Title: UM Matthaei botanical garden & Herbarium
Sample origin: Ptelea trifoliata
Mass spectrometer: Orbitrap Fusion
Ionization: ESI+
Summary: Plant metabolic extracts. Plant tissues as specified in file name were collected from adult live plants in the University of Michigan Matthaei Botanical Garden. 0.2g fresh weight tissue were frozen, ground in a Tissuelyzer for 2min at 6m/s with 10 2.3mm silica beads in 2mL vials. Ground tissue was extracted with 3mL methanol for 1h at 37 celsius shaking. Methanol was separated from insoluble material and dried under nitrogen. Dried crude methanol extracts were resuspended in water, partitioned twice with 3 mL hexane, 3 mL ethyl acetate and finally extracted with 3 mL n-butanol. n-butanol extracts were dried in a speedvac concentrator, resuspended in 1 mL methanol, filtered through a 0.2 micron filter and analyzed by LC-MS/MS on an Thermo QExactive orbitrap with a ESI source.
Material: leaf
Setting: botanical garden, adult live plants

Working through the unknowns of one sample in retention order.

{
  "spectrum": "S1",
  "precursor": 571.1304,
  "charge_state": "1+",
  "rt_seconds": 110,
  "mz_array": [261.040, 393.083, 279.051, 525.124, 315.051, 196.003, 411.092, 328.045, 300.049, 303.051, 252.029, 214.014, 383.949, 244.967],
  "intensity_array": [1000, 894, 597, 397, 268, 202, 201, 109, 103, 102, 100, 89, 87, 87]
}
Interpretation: Losses from the precursor: CH2O2 to 525.124.

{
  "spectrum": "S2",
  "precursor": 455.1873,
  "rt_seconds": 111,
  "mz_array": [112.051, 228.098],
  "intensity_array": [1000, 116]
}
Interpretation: Ion formula C18H27N6O8+; adduct and structure open. Class: Pyrimidine nucleosides.
Annotated peaks: 112.051 = C4H6N3O+; 228.098 = C9H14N3O4+
Chance of each structure for C9H13N3O4 [2M+H]+: Deoxycytidine, N=c1ccn(C2CC(O)C(CO)O2)c(O)n1 (30%); CC1OC(n2ccc(N)nc2=O)C(O)C1O (3%); not listed (67%)

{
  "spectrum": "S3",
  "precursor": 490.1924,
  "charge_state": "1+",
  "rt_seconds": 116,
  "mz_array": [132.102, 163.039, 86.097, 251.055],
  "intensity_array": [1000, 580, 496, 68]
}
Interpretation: Ion formula C21H32NO12+; adduct and structure open. A better scan would help confirm this.
Annotated peaks: 163.039 = C9H7O3+; 251.055 = C12H11O6+

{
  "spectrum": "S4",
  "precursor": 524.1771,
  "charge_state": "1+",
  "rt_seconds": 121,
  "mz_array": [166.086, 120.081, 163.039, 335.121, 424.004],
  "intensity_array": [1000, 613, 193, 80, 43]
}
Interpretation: Ranked ion formulas (unconfirmed): C24H30NO12+ (score 0.84, explains 72%). The first would be C24H26O12 as [M+NH4]+. Under C24H30NO12+: fragments: 166.086 C9H12NO2+, 163.039 C9H7O3+.

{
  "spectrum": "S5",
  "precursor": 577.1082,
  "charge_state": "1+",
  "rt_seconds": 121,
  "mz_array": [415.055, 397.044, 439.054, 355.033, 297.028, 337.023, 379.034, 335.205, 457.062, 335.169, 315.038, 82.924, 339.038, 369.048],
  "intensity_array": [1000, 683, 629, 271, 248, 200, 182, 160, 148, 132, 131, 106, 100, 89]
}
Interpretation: Ranked ion formulas (unconfirmed): C19H31O16P2+ (score 0.45, explains 83%). Losses from the precursor: C6H10O5 to 415.055, C6H12O6 to 397.044.

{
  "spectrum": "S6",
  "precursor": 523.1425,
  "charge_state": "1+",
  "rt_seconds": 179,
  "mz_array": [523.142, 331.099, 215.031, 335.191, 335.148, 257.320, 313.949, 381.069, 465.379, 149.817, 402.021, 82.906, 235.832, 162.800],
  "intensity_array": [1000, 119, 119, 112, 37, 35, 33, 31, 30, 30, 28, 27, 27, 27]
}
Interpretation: Ion C22H28NaO13+, likely [M+Na]+ of C22H28O13; structure open.

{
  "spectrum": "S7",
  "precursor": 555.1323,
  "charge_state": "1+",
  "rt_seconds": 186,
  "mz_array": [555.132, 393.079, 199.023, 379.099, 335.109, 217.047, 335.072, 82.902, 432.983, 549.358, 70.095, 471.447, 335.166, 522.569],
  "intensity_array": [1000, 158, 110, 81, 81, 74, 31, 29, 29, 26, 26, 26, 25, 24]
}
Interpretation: Best ion formula, uncertain: C22H28NaO15+.
Annotated peaks: 199.023 = C6H8NaO6+; 217.047 = C10H10NaO4+; 335.072 = C14H16NaO8+; 335.109 = C15H20NaO7+; 379.099 = C16H20NaO9+ (loss of C6H8O6); 393.079 = C16H18NaO10+ (loss of C6H10O5); 555.132 = C22H28NaO15+ precursor

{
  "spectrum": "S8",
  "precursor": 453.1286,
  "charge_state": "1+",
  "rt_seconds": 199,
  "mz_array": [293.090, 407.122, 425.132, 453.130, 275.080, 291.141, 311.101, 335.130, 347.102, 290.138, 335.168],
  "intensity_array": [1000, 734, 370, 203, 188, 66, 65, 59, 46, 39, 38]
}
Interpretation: Ranked ion formulas (unconfirmed): C19H27NaO9P+ (score 0.30, explains 83%). Losses from the precursor: CO to 425.132.
